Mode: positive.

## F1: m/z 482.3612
55.0550 13 C4H7+
57.0343 4 C3H5O+
57.0707 7 C4H9+
60.0814 8 C3H10N+
62.0607 35 C2H8NO+
67.0549 9 C5H7+
69.0704 17 C5H9+
70.0739 5
72.0813 9 C4H10N+
81.0703 10 C6H9+
83.0860 11 C6H11+
86.0969 16 C5H12N+
93.0702 4 C7H9+
95.0858 10 C7H11+
97.1015 6 C7H13+
98.9846 8 H4O4P+
104.1073 56 C5H14NO+
121.1013 6 C9H13+
124.9996 10 C2H6O4P+
155.0102 7 C3H8O5P+
184.0732 14 C5H15NO4P+
216.0630 4
309.2969 8
339.2887 17 C21H39O3+ loss of C3H14NO3P
340.2920 100
341.2946 15
463.3014 7
482.3681 9
Assignment: Tentative composition C24H53NO6P+. Elutes at 3.0 min.

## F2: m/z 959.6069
67.0548 9 C5H7+
69.0704 13 C5H9+
70.0657 5 C4H8N+
81.0703 10 C6H9+
83.0860 10 C6H11+
86.0968 10 C5H12N+
93.0702 5 C7H9+
95.0858 11 C7H11+
97.1015 6 C7H13+
98.9844 7 H4O4P+
104.1072 11 C5H14NO+
107.0856 4
109.1013 6 C8H13+
121.1012 5 C9H13+
124.9998 5 C2H6O4P+
135.1167 3
155.0101 7 C3H8O5P+
184.0732 23 C5H15NO4P+
308.2939 12 C20H38NO+
337.2732 3
339.2885 100 C21H39O3+
340.2919 19
419.2549 7
462.2972 45 C23H45NO6P+
463.3004 10
480.3075 83
481.3113 18
522.3550 8
Assignment: Tentative composition C46H93N2O14P2+. Class: Glycerophospholipids. Elutes at 3.0 min.

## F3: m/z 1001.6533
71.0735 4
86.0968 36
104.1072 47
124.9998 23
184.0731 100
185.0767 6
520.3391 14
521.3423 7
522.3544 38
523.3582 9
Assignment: Low-mass fragments fit 104.1072 C5H14NO+, 86.0968 C5H12N+. No confident formula. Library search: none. Elutes at 3.0 min.

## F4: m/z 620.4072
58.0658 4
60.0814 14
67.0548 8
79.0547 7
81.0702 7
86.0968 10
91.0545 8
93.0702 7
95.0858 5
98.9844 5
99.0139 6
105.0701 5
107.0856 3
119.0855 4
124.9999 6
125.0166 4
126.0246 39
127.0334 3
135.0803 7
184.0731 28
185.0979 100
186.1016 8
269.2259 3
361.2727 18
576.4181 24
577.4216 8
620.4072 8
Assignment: Precursor loses CO2 to 576.4181. Low-mass fragments fit 95.0858 C7H11+, 93.0702 C7H9+, 91.0545 C7H7+, 86.0968 C5H12N+, 81.0702 C6H9+, 79.0547 C6H7+, 67.0548 C5H7+, 60.0814 C3H10N+. No confident formula. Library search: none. Elutes at 3.0 min.

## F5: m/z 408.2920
55.0549 8 C4H7+
57.0706 12 C4H9+
67.0548 17 C5H7+
69.0704 21 C5H9+
71.0861 7 C5H11+
76.0220 8 C2H6NS+
79.0547 9 C6H7+
81.0703 75 C6H9+
83.0859 7 C6H11+
84.0448 14 C4H6NO+
93.0701 18 C7H9+
95.0858 41 C7H11+
107.0857 16 C8H11+
109.1013 23 C8H13+
112.9999 85
119.0161 7 C4H7O2S+
121.1012 19 C9H13+
123.1169 12 C9H15+
129.0658 8
130.0498 20
135.1167 8 C10H15+
136.0426 40 C4H10NO2S+
137.1325 6 C10H17+
147.0762 7
149.1323 13 C11H17+
155.0102 10
169.0258 100
184.0735 7
Assignment: Likely formula C24H41NO2S ([M+H]+, ion C24H42NO2S+). A better scan would help confirm this. Elutes at 3.0 min.
Ranked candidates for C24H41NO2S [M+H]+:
COC(=O)C(N)CSCC=C(C)CCC=C(C)CCC=C(C)CCC=C(C)C, p=0.34
COC(=O)C(CS)NCC=C(C)CCC=C(C)CCC=C(C)CCC=C(C)C, p=0.04
COC(=O)C(N)CSC(C=C(C)CCC=C(C)C)CC=C(C)CCC=C(C)C, p=0.03
other, p=0.59

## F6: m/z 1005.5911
71.0734 5
81.0703 3
86.0968 46 C5H12N+
91.0545 3
98.9844 4
104.1072 96 C5H14NO+
105.1104 5
124.9997 27
184.0731 100
185.0768 6
339.2885 4
385.2728 14
386.2766 3
496.3389 34
497.3425 8
508.3774 8
509.3791 3
510.3545 29
511.3577 6
526.2917 3
Assignment: A weak lead: LPC 16:2, C24H46NO7P, [2M+Na]+. This ion alone may not settle the call. Elutes at 3.0 min.

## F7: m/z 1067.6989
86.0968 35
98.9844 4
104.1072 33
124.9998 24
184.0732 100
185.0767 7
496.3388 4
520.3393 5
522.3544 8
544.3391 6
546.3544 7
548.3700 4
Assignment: Low-mass fragments fit 104.1072 C5H14NO+, 86.0968 C5H12N+. No confident formula. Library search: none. Elutes at 3.0 min.

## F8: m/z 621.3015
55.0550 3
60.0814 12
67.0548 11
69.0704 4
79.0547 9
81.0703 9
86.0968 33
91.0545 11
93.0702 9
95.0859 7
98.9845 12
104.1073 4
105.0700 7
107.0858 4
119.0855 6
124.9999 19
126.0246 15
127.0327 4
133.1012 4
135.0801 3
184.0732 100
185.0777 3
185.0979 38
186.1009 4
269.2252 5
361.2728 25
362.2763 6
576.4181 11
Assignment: Low-mass fragments fit 119.0855 C9H11+, 105.0700 C8H9+, 95.0859 C7H11+, 93.0702 C7H9+, 91.0545 C7H7+, 86.0968 C5H12N+, 81.0703 C6H9+, 79.0547 C6H7+, 67.0548 C5H7+, 60.0814 C3H10N+. No confident formula. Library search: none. Elutes at 3.0 min.

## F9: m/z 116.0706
55.0549 4 C4H7+ loss of CH3NO2
70.0657 100 C4H8N+ loss of CH2O2
71.0690 4
72.0813 41 C4H10N+ loss of CO2
87.0444 5 C4H7O2+ loss of CH3N
114.0662 7
116.0707 24 C5H10NO2+ (precursor)
Assignment: [M+H]+ of C5H9NO2; best candidate, uncertain: Proline, O=C(O)C1CCCN1. Elutes at 3.0 min.
Ranked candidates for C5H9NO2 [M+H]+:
Proline, O=C(O)C1CCCN1, p=0.68
2-imino-3-methylbutanoic acid, CC(C)C(=N)C(=O)O, p=0.04
2-(prop-1-enylamino)acetic acid, CC=CNCC(=O)O, p=0.03
other, p=0.25

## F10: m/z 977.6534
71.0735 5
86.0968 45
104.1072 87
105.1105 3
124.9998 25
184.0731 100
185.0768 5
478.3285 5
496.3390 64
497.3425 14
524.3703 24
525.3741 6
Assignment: Low-mass fragments fit 104.1072 C5H14NO+, 86.0968 C5H12N+. No confident formula. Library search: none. Elutes at 3.0 min.

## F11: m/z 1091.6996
86.0968 40 C5H12N+
98.9844 4 H4O4P+
104.1072 52 C5H14NO+
124.9998 26 C2H6O4P+
184.0731 100 C5H15NO4P+
185.0766 4
524.3703 26
525.3736 6
568.3384 23
569.3419 7
1091.7012 3 C56H105N2O14P2+ (precursor)
Assignment: A weak lead: LPC 20:3, C28H52NO7P, [2M+H]+. This ion alone may not settle the call. Elutes at 3.1 min.

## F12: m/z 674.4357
60.0815 6 C3H10N+
71.0735 3
86.0968 29 C5H12N+
124.9999 20 C2H6O4P+
184.0732 100 C5H15NO4P+
185.0767 5
Assignment: Tentative composition C35H65NO9P+. Class: Glycerophospholipids. Elutes at 3.1 min.

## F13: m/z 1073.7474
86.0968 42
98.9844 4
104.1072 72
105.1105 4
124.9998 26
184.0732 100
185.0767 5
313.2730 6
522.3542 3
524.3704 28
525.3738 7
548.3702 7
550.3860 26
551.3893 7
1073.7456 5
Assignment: Low-mass fragments fit 104.1072 C5H14NO+, 86.0968 C5H12N+. No confident formula. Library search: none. Elutes at 3.1 min.

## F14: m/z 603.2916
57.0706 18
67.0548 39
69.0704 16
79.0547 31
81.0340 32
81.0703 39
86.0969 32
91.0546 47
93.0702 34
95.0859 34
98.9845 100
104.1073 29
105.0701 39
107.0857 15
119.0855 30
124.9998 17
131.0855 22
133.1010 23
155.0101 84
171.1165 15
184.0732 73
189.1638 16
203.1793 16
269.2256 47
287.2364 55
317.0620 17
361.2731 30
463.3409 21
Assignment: Low-mass fragments fit 171.1165 C13H15+, 133.1010 C10H13+, 131.0855 C10H11+, 119.0855 C9H11+, 107.0857 C8H11+, 105.0701 C8H9+, 104.1073 C5H14NO+, 95.0859 C7H11+, 93.0702 C7H9+, 91.0546 C7H7+, 86.0969 C5H12N+, 81.0703 C6H9+, 81.0340 C5H5O+, 79.0547 C6H7+, 69.0704 C5H9+, 67.0548 C5H7+, 57.0706 C4H9+. No confident formula. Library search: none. Elutes at 3.1 min.

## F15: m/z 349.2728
55.0549 4 C4H7+
57.0705 4 C4H9+
67.0548 4 C5H7+
69.0704 7 C5H9+
71.0860 2
79.0546 3 C6H7+
81.0703 8 C6H9+
93.0703 4 C7H9+
95.0858 7 C7H11+
105.0701 3 C8H9+
107.0856 4 C8H11+
109.0650 16 C7H9O+
109.1013 3 C8H13+
119.0857 3 C9H11+
121.1010 3 C9H13+
123.0804 51 C8H11O+
124.0839 4
133.1012 3 C10H13+
135.0800 4 C9H11O+
147.1168 2
179.1428 64 C12H19O+ loss of C10H18O2
180.1461 7
293.2100 10 C18H29O3+ loss of C4H8
331.2629 3 C22H35O2+ loss of H2O
349.2728 100 C22H37O3+ (precursor)
Assignment: [M+H]+ of C22H36O3; a weak lead is 12,15-Epoxy-13,14-dimethyleicosa-10,12,14-trienoic acid, CCCCCc1oc(C=CCCCCCCCCC(=O)O)c(C)c1C or something close to it. Elutes at 3.1 min.
Ranked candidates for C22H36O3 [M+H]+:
12,15-Epoxy-13,14-dimethyleicosa-10,12,14-trienoic acid, CCCCCc1oc(C=CCCCCCCCCC(=O)O)c(C)c1C, p=0.54
other, p=0.46

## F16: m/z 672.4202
57.0706 5 C4H9+
60.0814 7 C3H10N+
67.0548 11 C5H7+
71.0735 7
71.0861 3
81.0703 5 C6H9+
86.0968 55 C5H12N+
95.0859 4
98.9843 4
109.1013 7 C8H13+
124.9998 22
146.9816 16 C2H5NaO4P+
184.0731 100
489.3542 14 C28H50NaO5+ loss of C5H14NO4P
490.3579 5
613.3456 24 C30H55NaO9P+ loss of C3H9N
614.3490 7
672.4200 12 C33H64NNaO9P+ (precursor)
Assignment: Tentative composition C33H64NNaO9P+. Elutes at 3.1 min.

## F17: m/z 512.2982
57.0706 11 C4H9+
60.0814 16 C3H10N+
67.0547 4
71.0734 4
71.0860 7 C5H11+
72.0812 6 C4H10N+
81.0702 4
85.1015 5 C6H13+
86.0968 43 C5H12N+
88.0397 13 C3H6NO2+
89.0600 4
95.0858 5 C7H11+
98.9844 12 H4O4P+
104.1072 100 C5H14NO+
105.1106 8
106.0501 5 C3H8NO3+
124.9997 26 C2H6O4P+
155.0100 5 C3H8O5P+
184.0732 79 C5H15NO4P+
185.0767 6
327.2884 17 C20H39O3+ loss of C3H8NO6P
328.2917 3
369.3353 11
370.3398 4
492.3442 4
510.3505 21
Assignment: A weak lead: LPS 17:0, C23H46NO9P, [M+H]+. Elutes at 3.1 min.

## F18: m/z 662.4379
60.0814 6 C3H10N+
67.0548 5 C5H7+
81.0703 6 C6H9+
86.0968 32 C5H12N+
95.0858 5 C7H11+
98.9845 3
124.9998 21 C2H6O4P+
184.0732 100 C5H15NO4P+
185.0768 5
520.4092 3
Assignment: Likely the lipid PS O-28:2 (C34H64NO9P, [M+H]+). Elutes at 3.1 min.

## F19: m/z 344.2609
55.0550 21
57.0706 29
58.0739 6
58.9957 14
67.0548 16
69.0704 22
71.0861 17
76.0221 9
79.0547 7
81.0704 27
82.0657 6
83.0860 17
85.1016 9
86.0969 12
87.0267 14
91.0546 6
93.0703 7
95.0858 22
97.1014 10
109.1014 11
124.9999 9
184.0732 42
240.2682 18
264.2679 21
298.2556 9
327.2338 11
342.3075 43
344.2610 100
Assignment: Precursor loses CH2O2 to 298.2556. Low-mass fragments fit 109.1014 C8H13+, 97.1014 C7H13+, 95.0858 C7H11+, 93.0703 C7H9+, 91.0546 C7H7+, 86.0969 C5H12N+, 85.1016 C6H13+, 83.0860 C6H11+, 82.0657 C5H8N+, 81.0704 C6H9+, 79.0547 C6H7+, 71.0861 C5H11+, 69.0704 C5H9+, 67.0548 C5H7+, 57.0706 C4H9+, 55.0550 C4H7+. No confident formula. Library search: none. Elutes at 3.1 min.

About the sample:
Source: Mus musculus
MS platform: Q Exactive Plus
Preparation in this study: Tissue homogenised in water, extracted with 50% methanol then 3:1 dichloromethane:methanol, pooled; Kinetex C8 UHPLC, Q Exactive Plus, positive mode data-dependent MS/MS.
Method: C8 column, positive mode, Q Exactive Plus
Health: acute Chagas disease
Time: 17 days after infection
Material: liver
Strain: C3H/HeJ
Treatment: infected, vehicle (water)
Data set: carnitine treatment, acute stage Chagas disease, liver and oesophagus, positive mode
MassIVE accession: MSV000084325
